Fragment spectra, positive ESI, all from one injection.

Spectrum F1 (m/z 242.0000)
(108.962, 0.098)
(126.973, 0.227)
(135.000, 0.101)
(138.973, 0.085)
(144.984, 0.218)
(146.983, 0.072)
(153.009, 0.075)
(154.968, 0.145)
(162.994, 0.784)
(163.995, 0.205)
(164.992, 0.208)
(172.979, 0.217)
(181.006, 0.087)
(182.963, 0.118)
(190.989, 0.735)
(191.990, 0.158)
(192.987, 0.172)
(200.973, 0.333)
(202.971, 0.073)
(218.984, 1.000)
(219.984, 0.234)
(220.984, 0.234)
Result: Reads as inorganic or metal-containing ion. Confidence 0.80. Retention time: 0.2 min.

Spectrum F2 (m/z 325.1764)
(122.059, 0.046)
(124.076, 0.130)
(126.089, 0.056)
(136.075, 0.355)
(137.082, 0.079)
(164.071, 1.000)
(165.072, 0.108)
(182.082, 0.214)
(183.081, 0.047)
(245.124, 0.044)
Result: Tentative composition C16H25N2O5+. This spectrum alone may not be enough to confirm it. Confidence 0.69. Retention time: 3.7 min.
Peaks: 183.081 C13H11O+; 182.082 C9H12NO3+; 164.071 C9H10NO2+; 137.082 C5H13O4+; 124.076 C7H10NO+

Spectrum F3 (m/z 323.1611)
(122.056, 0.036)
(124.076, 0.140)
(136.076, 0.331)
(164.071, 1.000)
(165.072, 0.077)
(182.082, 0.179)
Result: Tentative composition C16H23N2O5+. Confidence 0.51. Retention time: 3.7 min.
Peaks: 182.082 C9H12NO3+; 164.071 C9H10NO2+; 136.076 C8H10NO+; 124.076 C7H10NO+

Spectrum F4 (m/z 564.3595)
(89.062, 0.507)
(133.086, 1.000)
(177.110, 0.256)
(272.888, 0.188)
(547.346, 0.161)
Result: [M+NH4]+ of C24H50O13, probably dodecaethylene glycol, OCCOCCOCCOCCOCCOCCOCCOCCOCCOCCOCCOCCO. Much of the strong signal is not assigned to this ion. Retention time: 3.8 min.

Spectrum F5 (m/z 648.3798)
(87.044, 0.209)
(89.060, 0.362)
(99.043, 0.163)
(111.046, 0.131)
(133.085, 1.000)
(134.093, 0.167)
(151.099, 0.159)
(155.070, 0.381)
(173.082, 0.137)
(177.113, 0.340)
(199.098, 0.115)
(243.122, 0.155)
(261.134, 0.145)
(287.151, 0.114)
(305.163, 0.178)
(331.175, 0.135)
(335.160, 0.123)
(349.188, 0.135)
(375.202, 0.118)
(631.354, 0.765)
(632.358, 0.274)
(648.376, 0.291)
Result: C28H58NO15+; most likely C28H54O15 as [M+NH4]+. No structure assigned. Confidence 0.93. Retention time: 3.9 min.
Possible structures for C28H54O15 [M+NH4]+ (probability): OCCOCCOCCOCCOCCOCCOC1COC2C(OCCOCCOCCOCCOCCO)COC12 (in silico) 8%; O=C(O)CCCCC(=O)OCCOCCOCCOCCOCCOCCOCCOCCOCCOCCOCCO 5%; not listed 87%
Peaks: 648.376 C28H58NO15+ precursor; 631.354 C28H55O15+ loss of NH3; 349.188 C16H29O8+; 331.175 C16H27O7+; 305.163 C17H23NO4+•; 287.151 C17H21NO3+•; 261.134 C12H21O6+; 199.098 C10H15O4+; 177.113 C8H17O4+; 173.082 C8H13O4+; 155.070 C8H11O3+; 151.099 C9H13NO+•; 89.060 C4H9O2+; 87.044 C4H7O2+

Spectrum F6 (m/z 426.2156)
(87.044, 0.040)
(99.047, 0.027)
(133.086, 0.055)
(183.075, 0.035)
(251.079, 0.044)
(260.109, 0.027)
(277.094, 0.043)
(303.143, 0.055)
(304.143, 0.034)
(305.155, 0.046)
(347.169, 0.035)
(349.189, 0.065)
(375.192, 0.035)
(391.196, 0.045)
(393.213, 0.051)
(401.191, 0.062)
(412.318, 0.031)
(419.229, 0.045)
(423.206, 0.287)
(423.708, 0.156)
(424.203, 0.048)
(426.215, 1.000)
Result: Small ions: 133.086 C6H13O3+, 87.044 C4H7O2+. No formula scored well. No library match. Retention time: 4.1 min.

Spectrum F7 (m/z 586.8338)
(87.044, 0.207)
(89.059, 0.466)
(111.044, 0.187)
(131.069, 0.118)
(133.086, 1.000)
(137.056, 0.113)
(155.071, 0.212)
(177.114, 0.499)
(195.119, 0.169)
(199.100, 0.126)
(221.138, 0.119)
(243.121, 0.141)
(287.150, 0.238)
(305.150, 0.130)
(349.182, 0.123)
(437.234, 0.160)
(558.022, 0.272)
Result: Small ions: 155.071 C8H11O3+, 133.086 C6H13O3+, 111.044 C6H7O2+, 89.059 C4H9O2+, 87.044 C4H7O2+. No formula scored well. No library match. Retention time: 4.3 min.

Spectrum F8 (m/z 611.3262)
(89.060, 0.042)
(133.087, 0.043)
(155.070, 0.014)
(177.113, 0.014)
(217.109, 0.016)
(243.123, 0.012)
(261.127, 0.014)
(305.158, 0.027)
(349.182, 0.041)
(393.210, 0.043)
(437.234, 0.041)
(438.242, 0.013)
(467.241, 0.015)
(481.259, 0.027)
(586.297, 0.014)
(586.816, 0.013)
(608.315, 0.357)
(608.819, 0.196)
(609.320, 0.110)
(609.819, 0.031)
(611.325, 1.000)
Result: Small ions: 133.087 C6H13O3+, 89.060 C4H9O2+. No formula scored well. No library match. Retention time: 4.3 min.

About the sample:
Source given for the study: food metagenome
Instrument: maXis
Study design: Demo dataset of untargeted metabolomics of food and stool samples extracted in ethanol following FoodOmics protocols.
Sample metadata: extract: ethanol; method: C18 RP-UHPLC, positive mode, Bruker maXis Impact
Dataset: Metabolomics2018 demo data
